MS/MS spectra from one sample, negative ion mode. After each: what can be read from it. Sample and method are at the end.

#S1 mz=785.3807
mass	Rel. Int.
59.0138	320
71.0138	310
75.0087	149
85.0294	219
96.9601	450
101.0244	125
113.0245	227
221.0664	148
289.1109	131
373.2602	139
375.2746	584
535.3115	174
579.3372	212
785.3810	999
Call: Low-mass fragments fit 113.0245 C5H5O3-, 101.0244 C4H5O3-, 85.0294 C4H5O2-, 75.0087 C2H3O3-, 71.0138 C3H3O2-, 59.0138 C2H3O2-. No formula scored well. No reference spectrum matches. Energy setting: 27.5.

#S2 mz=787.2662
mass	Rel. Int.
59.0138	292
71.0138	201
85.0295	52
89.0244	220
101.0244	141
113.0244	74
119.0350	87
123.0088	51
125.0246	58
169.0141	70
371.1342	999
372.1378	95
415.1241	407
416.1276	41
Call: Low-mass fragments fit 125.0246 C6H5O3-, 113.0244 C5H5O3-, 101.0244 C4H5O3-, 89.0244 C3H5O3-, 85.0295 C4H5O2-, 71.0138 C3H3O2-, 59.0138 C2H3O2-. No formula scored well. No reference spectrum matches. Energy setting: 27.5.

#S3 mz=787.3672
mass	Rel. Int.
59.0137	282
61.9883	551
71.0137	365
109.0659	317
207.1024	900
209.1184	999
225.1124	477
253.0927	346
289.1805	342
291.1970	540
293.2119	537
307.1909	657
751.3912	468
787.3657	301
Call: Losses from the precursor: HCl to 751.3912. Low-mass fragments fit 109.0659 C7H9O-, 71.0137 C3H3O2-, 59.0137 C2H3O2-. No formula scored well. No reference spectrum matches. Energy setting: 27.5.

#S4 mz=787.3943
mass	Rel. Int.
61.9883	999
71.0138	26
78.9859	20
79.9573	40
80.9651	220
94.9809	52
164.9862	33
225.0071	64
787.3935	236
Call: Ion formula probably C39H63O14S-. Some main peaks are unassigned, so the spectrum may be mixed. Energy setting: 27.5.

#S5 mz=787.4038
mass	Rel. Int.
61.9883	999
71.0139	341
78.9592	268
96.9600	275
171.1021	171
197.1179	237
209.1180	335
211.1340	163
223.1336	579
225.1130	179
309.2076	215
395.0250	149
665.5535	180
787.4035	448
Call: Low-mass fragments fit 71.0139 C3H3O2-. No formula scored well. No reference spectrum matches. Energy setting: 27.5.

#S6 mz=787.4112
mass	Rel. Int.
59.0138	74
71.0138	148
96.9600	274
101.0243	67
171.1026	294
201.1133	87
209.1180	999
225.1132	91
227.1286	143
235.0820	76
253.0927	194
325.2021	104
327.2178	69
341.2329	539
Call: Low-mass fragments fit 101.0243 C4H5O3-, 71.0138 C3H3O2-, 59.0138 C2H3O2-. No formula scored well. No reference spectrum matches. Energy setting: 27.5.

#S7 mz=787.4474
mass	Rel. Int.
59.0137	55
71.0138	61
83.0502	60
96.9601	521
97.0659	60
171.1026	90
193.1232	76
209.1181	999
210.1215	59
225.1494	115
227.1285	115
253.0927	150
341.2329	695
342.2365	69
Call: Low-mass fragments fit 97.0659 C6H9O-, 83.0502 C5H7O-, 71.0138 C3H3O2-, 59.0137 C2H3O2-. No formula scored well. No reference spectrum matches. Energy setting: 27.5.

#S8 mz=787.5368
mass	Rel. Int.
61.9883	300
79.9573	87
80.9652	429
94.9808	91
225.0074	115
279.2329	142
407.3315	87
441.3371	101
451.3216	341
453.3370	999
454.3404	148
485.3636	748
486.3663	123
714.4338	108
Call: No formula scored well. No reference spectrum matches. Energy setting: 27.5.

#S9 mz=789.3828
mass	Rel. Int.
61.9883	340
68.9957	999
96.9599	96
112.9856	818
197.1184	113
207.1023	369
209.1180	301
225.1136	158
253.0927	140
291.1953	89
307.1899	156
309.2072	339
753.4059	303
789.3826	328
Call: Losses from the precursor: HCl to 753.4059. No formula scored well. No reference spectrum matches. Energy setting: 27.5.

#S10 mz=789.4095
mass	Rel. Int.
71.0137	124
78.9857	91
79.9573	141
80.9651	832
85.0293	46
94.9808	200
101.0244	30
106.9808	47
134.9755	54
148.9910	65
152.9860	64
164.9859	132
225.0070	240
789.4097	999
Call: Low-mass fragments fit 85.0293 C4H5O2-, 71.0137 C3H3O2-. No formula scored well. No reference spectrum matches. Energy setting: 27.5.

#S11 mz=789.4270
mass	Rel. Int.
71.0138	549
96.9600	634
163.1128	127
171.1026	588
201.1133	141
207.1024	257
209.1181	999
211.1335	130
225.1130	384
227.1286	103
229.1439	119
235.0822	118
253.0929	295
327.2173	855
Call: C39H65O16-; most likely C39H66O16 as [M-H]-. No structure assigned. (p = 0.81). Energy setting: 27.5.
Assigned peaks: 71.0138 = C3H3O2-; 163.1128 = C11H15O-; 171.1026 = C9H15O3-; 201.1133 = C10H17O4-; 207.1024 = C12H15O3-; 209.1181 = C12H17O3-; 211.1335 = C12H19O3-; 225.1130 = C12H17O4-; 227.1286 = C12H19O4-; 235.0822 = C9H15O7-; 253.0929 = C9H17O8-; 327.2173 = C18H31O5-

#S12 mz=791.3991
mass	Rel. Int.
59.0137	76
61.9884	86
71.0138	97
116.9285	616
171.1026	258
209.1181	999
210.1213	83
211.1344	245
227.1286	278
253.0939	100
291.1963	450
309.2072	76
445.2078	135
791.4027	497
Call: Low-mass fragments fit 71.0138 C3H3O2-, 59.0137 C2H3O2-. No formula scored well. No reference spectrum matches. Energy setting: 27.5.

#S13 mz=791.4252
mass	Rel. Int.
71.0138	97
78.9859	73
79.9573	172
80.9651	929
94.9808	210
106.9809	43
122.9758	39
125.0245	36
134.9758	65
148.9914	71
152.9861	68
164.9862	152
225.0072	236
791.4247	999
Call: A weak lead: SQDG 30:3;O2, C39H68O14S, [M-H]-. (p = 0.56). Energy setting: 27.5.
Assigned peaks: 71.0138 = C3H3O2-; 78.9859 = CH3O2S-; 80.9651 = HO3S-; 94.9808 = CH3O3S-; 106.9809 = C2H3O3S-; 122.9758 = C2H3O4S-; 134.9758 = C3H3O4S-; 148.9914 = C4H5O4S-; 152.9861 = C3H5O5S-; 164.9862 = C4H5O5S-; 225.0072 = C6H9O7S-; 791.4247 = C39H67O14S- precursor

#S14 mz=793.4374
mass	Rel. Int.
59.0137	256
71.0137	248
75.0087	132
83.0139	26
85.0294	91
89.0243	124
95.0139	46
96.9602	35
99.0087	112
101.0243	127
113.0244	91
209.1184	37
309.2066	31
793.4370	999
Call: [M-H]- of C42H66O14; probably CC1(C)CCC2(C(=O)O)CCC3(C)C(=CCC4C5(C)CCC(OC6OC(C(=O)O)C(O)C(OC7OC(CO)C(O)C(O)C7O)C6O)C(C)(C)C5CCC43C)C2C1 or a near isomer. (p = 0.86). Energy setting: 27.5.
Assigned peaks: 59.0137 = C2H3O2-; 71.0137 = C3H3O2-; 75.0087 = C2H3O3-; 83.0139 = C4H3O2-; 85.0294 = C4H5O2-; 89.0243 = C3H5O3-; 95.0139 = C5H3O2-; 99.0087 = C4H3O3-; 101.0243 = C4H5O3-; 113.0244 = C5H5O3-; 209.1184 = C12H17O3-; 793.4370 = C42H65O14- precursor

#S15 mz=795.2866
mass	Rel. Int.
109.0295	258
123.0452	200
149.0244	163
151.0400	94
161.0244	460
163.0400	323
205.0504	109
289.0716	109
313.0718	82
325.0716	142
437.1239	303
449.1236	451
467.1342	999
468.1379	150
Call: Low-mass fragments fit 123.0452 C7H7O2-, 109.0295 C6H5O2-. No formula scored well. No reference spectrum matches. Energy setting: 27.5.

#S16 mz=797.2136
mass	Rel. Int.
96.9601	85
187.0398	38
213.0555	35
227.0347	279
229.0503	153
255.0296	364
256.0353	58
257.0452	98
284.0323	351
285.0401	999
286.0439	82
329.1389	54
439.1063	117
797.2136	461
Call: Tentatively CC(=O)OC1C(C)OC(OCC2OC(Oc3c(-c4ccc(O)cc4)oc4cc(O)cc(O)c4c3=O)C(OC3OC(CO)C(O)C(O)C3O)C(O)C2O)C(O)C1O or a related isomer (C35H42O21, [M-H]-). Likely class: Flavonoids. (p = 0.52). Energy setting: 27.5.
Assigned peaks: 227.0347 = C13H7O4-; 229.0503 = C13H9O4-; 257.0452 = C14H9O5-; 284.0323 = C15H8O6-•; 285.0401 = C15H9O6-; 329.1389 = C19H21O5-; 797.2136 = C35H41O21- precursor

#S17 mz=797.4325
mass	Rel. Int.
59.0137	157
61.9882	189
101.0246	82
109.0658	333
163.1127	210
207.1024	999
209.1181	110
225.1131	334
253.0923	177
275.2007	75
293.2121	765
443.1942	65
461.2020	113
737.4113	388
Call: Losses from the precursor: C2H4O2 to 737.4113. Low-mass fragments fit 109.0658 C7H9O-, 101.0246 C4H5O3-, 59.0137 C2H3O2-. No formula scored well. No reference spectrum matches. Energy setting: 27.5.

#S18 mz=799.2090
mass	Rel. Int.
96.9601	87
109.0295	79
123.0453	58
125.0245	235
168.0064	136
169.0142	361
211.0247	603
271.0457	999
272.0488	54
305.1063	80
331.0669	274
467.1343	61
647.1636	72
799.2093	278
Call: C38H39O19-; most likely C38H40O19 as [M-H]-. No structure assigned. (p = 0.76). Energy setting: 27.5.
Assigned peaks: 109.0295 = C6H5O2-; 123.0453 = C7H7O2-; 125.0245 = C6H5O3-; 168.0064 = C7H4O5-•; 169.0142 = C7H5O5-; 211.0247 = C9H7O6-; 271.0457 = C11H11O8-; 331.0669 = C13H15O10-; 467.1343 = C25H23O9-; 647.1636 = C30H31O16-; 799.2093 = C38H39O19- precursor

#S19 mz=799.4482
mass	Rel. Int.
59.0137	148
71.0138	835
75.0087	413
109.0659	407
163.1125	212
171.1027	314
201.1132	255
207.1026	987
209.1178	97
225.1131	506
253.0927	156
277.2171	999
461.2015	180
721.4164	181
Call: Low-mass fragments fit 109.0659 C7H9O-, 75.0087 C2H3O3-, 71.0138 C3H3O2-, 59.0137 C2H3O2-. No formula scored well. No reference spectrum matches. Energy setting: 27.5.

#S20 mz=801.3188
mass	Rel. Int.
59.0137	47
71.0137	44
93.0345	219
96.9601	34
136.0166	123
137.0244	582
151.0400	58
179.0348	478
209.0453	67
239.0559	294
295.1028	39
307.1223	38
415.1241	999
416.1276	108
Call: Ion formula probably C37H53O19-. (p = 0.56). Energy setting: 27.5.
Assigned peaks: 59.0137 = C2H3O2-; 71.0137 = C3H3O2-; 93.0345 = C6H5O-; 136.0166 = C7H4O3-•; 137.0244 = C7H5O3-; 151.0400 = C8H7O3-; 179.0348 = C9H7O4-; 209.0453 = C10H9O5-; 239.0559 = C11H11O6-; 415.1241 = C18H23O11-

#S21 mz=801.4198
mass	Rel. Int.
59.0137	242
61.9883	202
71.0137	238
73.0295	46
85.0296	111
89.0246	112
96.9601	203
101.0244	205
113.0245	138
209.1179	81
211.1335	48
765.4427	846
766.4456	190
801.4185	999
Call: Ion formula probably C41H66ClO13-. (p = 0.66). Energy setting: 27.5.
Assigned peaks: 59.0137 = C2H3O2-; 71.0137 = C3H3O2-; 73.0295 = C3H5O2-; 85.0296 = C4H5O2-; 89.0246 = C3H5O3-; 101.0244 = C4H5O3-; 113.0245 = C5H5O3-; 209.1179 = C12H17O3-; 211.1335 = C12H19O3-; 765.4427 = C41H65O13- (HCl lost); 801.4185 = C41H66ClO13- precursor

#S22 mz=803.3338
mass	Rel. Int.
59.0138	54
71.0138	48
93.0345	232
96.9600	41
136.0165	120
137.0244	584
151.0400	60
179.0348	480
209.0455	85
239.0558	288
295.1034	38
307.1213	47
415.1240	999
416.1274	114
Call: Ion formula probably C37H55O19-. (p = 0.74). Energy setting: 27.5.
Assigned peaks: 59.0138 = C2H3O2-; 71.0138 = C3H3O2-; 93.0345 = C6H5O-; 136.0165 = C7H4O3-•; 137.0244 = C7H5O3-; 151.0400 = C8H7O3-; 179.0348 = C9H7O4-; 209.0455 = C10H9O5-; 239.0558 = C11H11O6-; 415.1240 = C18H23O11-

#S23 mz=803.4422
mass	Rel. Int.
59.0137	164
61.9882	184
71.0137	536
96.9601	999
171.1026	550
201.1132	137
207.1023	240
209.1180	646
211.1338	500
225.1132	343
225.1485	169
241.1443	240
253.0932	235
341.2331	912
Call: Ion formula probably C40H67O16-. (p = 0.81). Energy setting: 27.5.
Assigned peaks: 59.0137 = C2H3O2-; 71.0137 = C3H3O2-; 171.1026 = C9H15O3-; 201.1132 = C10H17O4-; 207.1023 = C12H15O3-; 209.1180 = C12H17O3-; 211.1338 = C12H19O3-; 225.1132 = C12H17O4-; 241.1443 = C13H21O4-; 253.0932 = C9H17O8-; 341.2331 = C19H33O5-

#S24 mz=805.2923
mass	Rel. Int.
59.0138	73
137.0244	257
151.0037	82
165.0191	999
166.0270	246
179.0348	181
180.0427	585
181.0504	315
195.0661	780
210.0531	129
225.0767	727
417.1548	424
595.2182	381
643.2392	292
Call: Tentatively COc1cc(C(O)C(CO)Oc2c(OC)cc(C3OCC4C(c5cc(OC)c(OC6OC(CO)C(O)C(O)C6O)c(OC)c5)OCC34)cc2OC)cc(OC)c1O or a related isomer (C39H50O18, [M-H]-). Likely class: Lignan glycosides. (p = 0.52). Energy setting: 27.5.
Assigned peaks: 59.0138 = C2H3O2-; 137.0244 = C7H5O3-; 165.0191 = C8H5O4-; 166.0270 = C8H6O4-•; 179.0348 = C9H7O4-; 180.0427 = C9H8O4-•; 181.0504 = C9H9O4-; 195.0661 = C10H11O4-; 210.0531 = C10H10O5-•; 225.0767 = C11H13O5-; 417.1548 = C22H25O8-; 595.2182 = C32H35O11-; 643.2392 = C33H39O13-

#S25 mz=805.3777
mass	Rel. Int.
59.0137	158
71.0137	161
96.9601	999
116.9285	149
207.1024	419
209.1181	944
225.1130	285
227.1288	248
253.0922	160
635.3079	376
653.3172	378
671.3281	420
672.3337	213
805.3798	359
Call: Low-mass fragments fit 71.0137 C3H3O2-, 59.0137 C2H3O2-. No formula scored well. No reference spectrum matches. Energy setting: 27.5.

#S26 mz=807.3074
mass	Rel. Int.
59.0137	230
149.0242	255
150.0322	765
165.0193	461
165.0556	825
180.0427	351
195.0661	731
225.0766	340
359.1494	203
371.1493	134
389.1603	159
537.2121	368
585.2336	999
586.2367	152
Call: Ion formula probably C39H51O18-. (p = 0.83). Energy setting: 27.5.
Assigned peaks: 59.0137 = C2H3O2-; 149.0242 = C8H5O3-; 150.0322 = C8H6O3-•; 165.0193 = C8H5O4-; 165.0556 = C9H9O3-; 180.0427 = C9H8O4-•; 195.0661 = C10H11O4-; 225.0766 = C11H13O5-; 389.1603 = C21H25O7-; 537.2121 = C30H33O9-; 585.2336 = C31H37O11-

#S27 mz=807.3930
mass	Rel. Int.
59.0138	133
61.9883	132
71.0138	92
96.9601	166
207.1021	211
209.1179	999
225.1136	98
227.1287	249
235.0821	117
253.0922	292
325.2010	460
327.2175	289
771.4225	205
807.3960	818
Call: Low-mass fragments fit 71.0138 C3H3O2-, 59.0138 C2H3O2-. No formula scored well. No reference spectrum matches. Energy setting: 27.5.

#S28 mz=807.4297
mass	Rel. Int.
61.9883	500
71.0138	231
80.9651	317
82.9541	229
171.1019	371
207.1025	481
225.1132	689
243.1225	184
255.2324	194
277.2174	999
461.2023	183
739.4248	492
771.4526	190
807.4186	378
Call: Losses from the precursor: HCl to 771.4526. Low-mass fragments fit 71.0138 C3H3O2-. No formula scored well. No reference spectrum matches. Energy setting: 27.5.

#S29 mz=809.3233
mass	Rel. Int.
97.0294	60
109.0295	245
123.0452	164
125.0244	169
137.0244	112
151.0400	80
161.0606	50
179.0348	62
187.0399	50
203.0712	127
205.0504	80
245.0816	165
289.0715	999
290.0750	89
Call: Ion formula probably C39H53O18-. (p = 0.57). Energy setting: 27.5.
Assigned peaks: 97.0294 = C5H5O2-; 109.0295 = C6H5O2-; 123.0452 = C7H7O2-; 125.0244 = C6H5O3-; 137.0244 = C7H5O3-; 151.0400 = C8H7O3-; 161.0606 = C10H9O2-; 179.0348 = C9H7O4-; 187.0399 = C11H7O3-; 203.0712 = C12H11O3-; 205.0504 = C11H9O4-; 245.0816 = C14H13O4-; 289.0715 = C15H13O6-

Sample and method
Species named by the depositors: Camellia sinensis
MS platform: Q Exactive
Project: Reference metabolome of Camellia sinensis, several tissues, redundant spectra removed
